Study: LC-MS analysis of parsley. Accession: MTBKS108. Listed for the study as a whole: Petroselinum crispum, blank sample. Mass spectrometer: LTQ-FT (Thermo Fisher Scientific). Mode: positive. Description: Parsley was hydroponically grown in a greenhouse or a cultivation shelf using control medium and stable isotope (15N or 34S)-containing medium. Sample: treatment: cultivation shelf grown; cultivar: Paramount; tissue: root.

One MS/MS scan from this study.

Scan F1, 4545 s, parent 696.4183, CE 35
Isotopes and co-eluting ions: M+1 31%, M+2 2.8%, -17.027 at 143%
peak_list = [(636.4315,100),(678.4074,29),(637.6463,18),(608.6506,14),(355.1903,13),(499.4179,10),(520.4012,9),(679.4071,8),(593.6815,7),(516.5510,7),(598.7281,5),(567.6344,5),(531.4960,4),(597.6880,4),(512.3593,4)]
Neutral losses: H2O to 678.4074. Ranked ion formulas (unconfirmed): C33H62NO14+, score 0.59. Assuming C33H62NO14+: fragments: 678.4074 C33H60NO13+, 520.4012 C31H54NO5+, 512.3593 C28H50NO7+, 355.1903 C22H27O4+.
